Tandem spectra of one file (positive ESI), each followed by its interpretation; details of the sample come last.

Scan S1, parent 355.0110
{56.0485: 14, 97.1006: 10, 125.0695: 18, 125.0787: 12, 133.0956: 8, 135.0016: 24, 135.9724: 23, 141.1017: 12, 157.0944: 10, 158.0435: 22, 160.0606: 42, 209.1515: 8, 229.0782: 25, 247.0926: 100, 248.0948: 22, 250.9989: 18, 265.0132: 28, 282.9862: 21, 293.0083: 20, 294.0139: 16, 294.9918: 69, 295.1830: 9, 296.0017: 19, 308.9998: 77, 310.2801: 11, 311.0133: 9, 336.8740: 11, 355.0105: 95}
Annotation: Best ion formula, uncertain: C15H10ClF2N2O2S+. Elutes at 54.0 min.

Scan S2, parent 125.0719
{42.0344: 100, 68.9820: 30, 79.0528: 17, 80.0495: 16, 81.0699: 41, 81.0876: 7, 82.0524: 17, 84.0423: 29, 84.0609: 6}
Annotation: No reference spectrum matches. No formula scored well. Precursor loses CH3NO to 80.0495. Low-mass fragments fit 81.0699 C6H9+, 80.0495 C5H6N+, 42.0344 C2H4N+. Elutes at 54.1 min.

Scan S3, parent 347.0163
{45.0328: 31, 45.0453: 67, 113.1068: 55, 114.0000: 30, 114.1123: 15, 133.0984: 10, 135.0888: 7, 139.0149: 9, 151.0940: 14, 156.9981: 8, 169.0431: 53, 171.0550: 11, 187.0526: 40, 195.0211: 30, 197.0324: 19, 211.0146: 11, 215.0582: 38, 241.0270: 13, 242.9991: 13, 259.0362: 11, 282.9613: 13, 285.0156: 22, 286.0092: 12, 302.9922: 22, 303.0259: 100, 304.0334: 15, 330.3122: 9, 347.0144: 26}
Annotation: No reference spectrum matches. No formula scored well. Precursor loses CO2 to 303.0259. Low-mass fragments fit 113.1068 C6H13N2+, 45.0328 C2H5O+. Elutes at 54.1 min.

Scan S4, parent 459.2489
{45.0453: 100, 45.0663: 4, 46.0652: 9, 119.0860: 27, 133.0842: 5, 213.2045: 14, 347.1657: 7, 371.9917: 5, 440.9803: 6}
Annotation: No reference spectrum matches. Tentative formulas, best first: C25H35N2O6+ (53% of fragment height). Low-mass fragments fit 119.0860 C9H11+, 46.0652 C2H8N+. Elutes at 54.1 min.

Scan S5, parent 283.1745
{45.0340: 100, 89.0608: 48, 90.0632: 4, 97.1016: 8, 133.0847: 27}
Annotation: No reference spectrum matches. No formula scored well. Low-mass fragments fit 97.1016 C7H13+, 45.0340 C2H5O+. Elutes at 54.1 min.

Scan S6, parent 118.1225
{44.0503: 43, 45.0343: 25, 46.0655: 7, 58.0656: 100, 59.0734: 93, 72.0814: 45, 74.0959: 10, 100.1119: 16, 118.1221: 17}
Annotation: [M+H]+ of C6H15NO, probably N,N-Diethylethanolamine, CCN(CC)CCO. Class: Organonitrogen compounds. Elutes at 54.2 min.
Structure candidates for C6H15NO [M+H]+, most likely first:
N,N-Diethylethanolamine, CCN(CC)CCO (80%)
not listed (20%)
Annotated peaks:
118.1221 = C6H16NO+ precursor
100.1119 = C6H14N+
74.0959 = C4H12N+
72.0814 = C4H10N+
58.0656 = C3H8N+
46.0655 = C2H8N+
45.0343 = C2H5O+
44.0503 = C2H6N+

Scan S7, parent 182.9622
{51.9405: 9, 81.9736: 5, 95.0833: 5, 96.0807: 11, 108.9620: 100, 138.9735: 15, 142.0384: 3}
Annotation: Reads as inorganic or metal-containing ion. This scan alone may not settle the call. Elutes at 54.3 min.

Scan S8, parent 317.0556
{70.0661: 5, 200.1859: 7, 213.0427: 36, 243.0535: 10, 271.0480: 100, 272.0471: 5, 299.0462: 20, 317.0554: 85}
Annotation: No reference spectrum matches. Tentative formulas, best first: C10H13N4O6S+ (80% of fragment height). Precursor loses H2O to 299.0462. Low-mass fragments fit 70.0661 C4H8N+. Elutes at 54.3 min.

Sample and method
Organism: Homo sapiens
Acquired on: 6545 Q-TOF LC/MS
Study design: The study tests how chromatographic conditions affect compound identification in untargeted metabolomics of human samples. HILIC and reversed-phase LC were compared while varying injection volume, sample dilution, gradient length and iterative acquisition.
Dose: 15 uL injection
Project: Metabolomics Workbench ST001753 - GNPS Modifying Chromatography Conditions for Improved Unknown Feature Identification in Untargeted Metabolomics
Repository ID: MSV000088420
